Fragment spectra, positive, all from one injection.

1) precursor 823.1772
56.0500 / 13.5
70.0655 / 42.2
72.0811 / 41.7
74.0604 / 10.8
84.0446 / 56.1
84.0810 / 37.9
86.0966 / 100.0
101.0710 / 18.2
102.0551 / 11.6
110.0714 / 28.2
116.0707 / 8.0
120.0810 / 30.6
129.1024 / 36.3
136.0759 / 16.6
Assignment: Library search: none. No formula scored well. Low-mass fragments fit 136.0759 C8H10NO+, 129.1024 C6H13N2O+, 120.0810 C8H10N+, 116.0707 C5H10NO2+, 110.0714 C5H8N3+, 102.0551 C4H8NO2+, 101.0710 C4H9N2O+, 86.0966 C5H12N+, 84.0810 C5H10N+, 84.0446 C4H6NO+, 74.0604 C3H8NO+, 72.0811 C4H10N+, 70.0655 C4H8N+, 56.0500 C3H6N+. Commonly read as 136.0759 (tyrosine immonium), 120.0810 (phenylalanine immonium), 110.0714 (histidine immonium), though other structures fit. It comes off at 4.8 min.

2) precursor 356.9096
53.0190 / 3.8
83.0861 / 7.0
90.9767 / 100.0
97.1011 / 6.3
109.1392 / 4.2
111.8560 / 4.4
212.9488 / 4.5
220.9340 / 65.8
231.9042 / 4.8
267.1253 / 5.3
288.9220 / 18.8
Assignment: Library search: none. No formula scored well. Low-mass fragments fit 97.1011 C7H13+, 83.0861 C6H11+. It comes off at 7.8 min.

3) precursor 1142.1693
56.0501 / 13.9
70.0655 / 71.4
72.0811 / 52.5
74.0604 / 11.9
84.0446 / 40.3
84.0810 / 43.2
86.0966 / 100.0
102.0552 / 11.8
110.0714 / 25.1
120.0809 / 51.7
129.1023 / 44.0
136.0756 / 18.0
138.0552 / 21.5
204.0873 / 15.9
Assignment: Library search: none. No formula scored well. Low-mass fragments fit 138.0552 C7H8NO2+, 129.1023 C6H13N2O+, 120.0809 C8H10N+, 110.0714 C5H8N3+, 102.0552 C4H8NO2+, 86.0966 C5H12N+, 84.0810 C5H10N+, 84.0446 C4H6NO+, 74.0604 C3H8NO+, 72.0811 C4H10N+, 70.0655 C4H8N+, 56.0501 C3H6N+. Commonly read as 120.0809 (phenylalanine immonium), 110.0714 (histidine immonium), 86.0966 (leucine or isoleucine immonium), though other structures fit. It comes off at 5.0 min.

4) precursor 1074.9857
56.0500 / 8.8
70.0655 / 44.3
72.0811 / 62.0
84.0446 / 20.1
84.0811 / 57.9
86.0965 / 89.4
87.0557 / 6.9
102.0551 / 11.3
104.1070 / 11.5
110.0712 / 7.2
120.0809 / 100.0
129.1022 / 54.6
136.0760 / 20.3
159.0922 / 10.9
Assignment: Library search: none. No formula scored well. Low-mass fragments fit 159.0922 C10H11N2+, 136.0760 C8H10NO+, 120.0809 C8H10N+, 110.0712 C5H8N3+, 104.1070 C5H14NO+, 102.0551 C4H8NO2+, 87.0557 C3H7N2O+, 86.0965 C5H12N+, 84.0811 C5H10N+, 84.0446 C4H6NO+, 72.0811 C4H10N+, 70.0655 C4H8N+, 56.0500 C3H6N+. Commonly read as 136.0760 (tyrosine immonium), 120.0809 (phenylalanine immonium), 86.0965 (leucine or isoleucine immonium), though other structures fit. It comes off at 6.0 min.

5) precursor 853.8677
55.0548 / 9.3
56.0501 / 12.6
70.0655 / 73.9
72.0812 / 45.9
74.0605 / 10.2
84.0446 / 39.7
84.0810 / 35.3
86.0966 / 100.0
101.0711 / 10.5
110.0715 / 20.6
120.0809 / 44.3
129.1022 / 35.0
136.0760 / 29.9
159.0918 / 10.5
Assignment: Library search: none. No formula scored well. Low-mass fragments fit 159.0918 C10H11N2+, 136.0760 C8H10NO+, 129.1022 C6H13N2O+, 120.0809 C8H10N+, 110.0715 C5H8N3+, 101.0711 C4H9N2O+, 86.0966 C5H12N+, 84.0810 C5H10N+, 84.0446 C4H6NO+, 74.0605 C3H8NO+, 72.0812 C4H10N+, 70.0655 C4H8N+, 56.0501 C3H6N+, 55.0548 C4H7+. Commonly read as 136.0760 (tyrosine immonium), 120.0809 (phenylalanine immonium), 110.0715 (histidine immonium), though other structures fit. It comes off at 5.1 min.

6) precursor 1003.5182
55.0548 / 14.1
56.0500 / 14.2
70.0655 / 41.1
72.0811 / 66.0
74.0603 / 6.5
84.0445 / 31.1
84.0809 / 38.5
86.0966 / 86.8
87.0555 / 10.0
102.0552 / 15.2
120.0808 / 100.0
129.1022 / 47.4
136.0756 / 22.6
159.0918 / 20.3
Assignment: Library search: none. No formula scored well. Low-mass fragments fit 159.0918 C10H11N2+, 129.1022 C6H13N2O+, 120.0808 C8H10N+, 102.0552 C4H8NO2+, 87.0555 C3H7N2O+, 86.0966 C5H12N+, 84.0809 C5H10N+, 84.0445 C4H6NO+, 74.0603 C3H8NO+, 72.0811 C4H10N+, 70.0655 C4H8N+, 56.0500 C3H6N+, 55.0548 C4H7+. Commonly read as 159.0918 (tryptophan immonium), 120.0808 (phenylalanine immonium), 86.0966 (leucine or isoleucine immonium), though other structures fit. It comes off at 5.9 min.

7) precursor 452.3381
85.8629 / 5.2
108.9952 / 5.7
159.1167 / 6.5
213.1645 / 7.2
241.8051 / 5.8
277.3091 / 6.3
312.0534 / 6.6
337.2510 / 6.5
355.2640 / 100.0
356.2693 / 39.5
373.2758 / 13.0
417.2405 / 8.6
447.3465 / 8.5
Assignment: Best ion formula, uncertain: C26H46NO5+. Estimated probability 0.65. It comes off at 5.0 min.
Peaks:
159.1167 C12H15+
213.1645 C16H21+
355.2640 C24H35O2+
373.2758 C24H37O3+

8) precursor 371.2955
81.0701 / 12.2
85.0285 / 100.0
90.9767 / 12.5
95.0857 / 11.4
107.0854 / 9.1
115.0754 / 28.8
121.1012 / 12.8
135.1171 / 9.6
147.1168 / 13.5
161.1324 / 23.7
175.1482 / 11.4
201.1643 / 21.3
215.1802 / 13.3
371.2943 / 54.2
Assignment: Ion C25H39O2+, likely [M+H-2H2O]+ of C25H42O4; structure open. Likely class: Steroids and steroid derivatives. Estimated probability 0.74. It comes off at 6.0 min.
Peaks:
81.0701 C6H9+
85.0285 C4H5O2+
95.0857 C7H11+
107.0854 C8H11+
115.0754 C6H11O2+
121.1012 C9H13+
135.1171 C10H15+
147.1168 C11H15+
161.1324 C12H17+
175.1482 C13H19+
201.1643 C15H21+
215.1802 C16H23+
371.2943 precursor

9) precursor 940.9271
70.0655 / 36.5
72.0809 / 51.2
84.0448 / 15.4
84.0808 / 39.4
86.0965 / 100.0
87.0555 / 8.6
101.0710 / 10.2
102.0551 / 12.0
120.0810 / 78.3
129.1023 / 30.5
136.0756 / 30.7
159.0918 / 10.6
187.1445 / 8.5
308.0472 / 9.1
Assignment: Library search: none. No formula scored well. Low-mass fragments fit 159.0918 C10H11N2+, 129.1023 C6H13N2O+, 120.0810 C8H10N+, 102.0551 C4H8NO2+, 101.0710 C4H9N2O+, 87.0555 C3H7N2O+, 86.0965 C5H12N+, 84.0808 C5H10N+, 84.0448 C4H6NO+, 72.0809 C4H10N+, 70.0655 C4H8N+. Commonly read as 120.0810 (phenylalanine immonium), 86.0965 (leucine or isoleucine immonium), 84.0808 (lysine or pipecolate immonium), though other structures fit. It comes off at 6.7 min.

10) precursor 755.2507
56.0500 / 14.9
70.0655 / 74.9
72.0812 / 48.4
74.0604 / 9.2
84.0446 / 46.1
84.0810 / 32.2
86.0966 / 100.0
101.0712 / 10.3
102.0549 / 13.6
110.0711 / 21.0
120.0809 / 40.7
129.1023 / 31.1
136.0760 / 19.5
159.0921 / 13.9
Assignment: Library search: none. No formula scored well. Low-mass fragments fit 159.0921 C10H11N2+, 136.0760 C8H10NO+, 129.1023 C6H13N2O+, 120.0809 C8H10N+, 110.0711 C5H8N3+, 102.0549 C4H8NO2+, 101.0712 C4H9N2O+, 86.0966 C5H12N+, 84.0810 C5H10N+, 84.0446 C4H6NO+, 74.0604 C3H8NO+, 72.0812 C4H10N+, 70.0655 C4H8N+, 56.0500 C3H6N+. Commonly read as 136.0760 (tyrosine immonium), 120.0809 (phenylalanine immonium), 110.0711 (histidine immonium), though other structures fit. It comes off at 4.9 min.

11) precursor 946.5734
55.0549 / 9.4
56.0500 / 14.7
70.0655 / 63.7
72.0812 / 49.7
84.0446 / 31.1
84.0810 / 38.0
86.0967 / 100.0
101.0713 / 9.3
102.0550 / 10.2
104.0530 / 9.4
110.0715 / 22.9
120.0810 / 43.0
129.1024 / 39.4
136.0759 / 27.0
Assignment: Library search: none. No formula scored well. Low-mass fragments fit 136.0759 C8H10NO+, 129.1024 C6H13N2O+, 120.0810 C8H10N+, 110.0715 C5H8N3+, 102.0550 C4H8NO2+, 101.0713 C4H9N2O+, 86.0967 C5H12N+, 84.0810 C5H10N+, 84.0446 C4H6NO+, 72.0812 C4H10N+, 70.0655 C4H8N+, 56.0500 C3H6N+, 55.0549 C4H7+. Commonly read as 136.0759 (tyrosine immonium), 120.0810 (phenylalanine immonium), 110.0715 (histidine immonium), though other structures fit. It comes off at 5.2 min.

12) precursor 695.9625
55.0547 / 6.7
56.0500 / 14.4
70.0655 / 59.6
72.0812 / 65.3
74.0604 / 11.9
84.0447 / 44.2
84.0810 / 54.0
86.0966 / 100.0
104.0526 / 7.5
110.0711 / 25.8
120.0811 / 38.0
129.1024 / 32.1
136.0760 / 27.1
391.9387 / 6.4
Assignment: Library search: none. No formula scored well. Low-mass fragments fit 136.0760 C8H10NO+, 129.1024 C6H13N2O+, 120.0811 C8H10N+, 110.0711 C5H8N3+, 86.0966 C5H12N+, 84.0810 C5H10N+, 84.0447 C4H6NO+, 74.0604 C3H8NO+, 72.0812 C4H10N+, 70.0655 C4H8N+, 56.0500 C3H6N+, 55.0547 C4H7+. Commonly read as 136.0760 (tyrosine immonium), 120.0811 (phenylalanine immonium), 110.0711 (histidine immonium), though other structures fit. It comes off at 4.7 min.
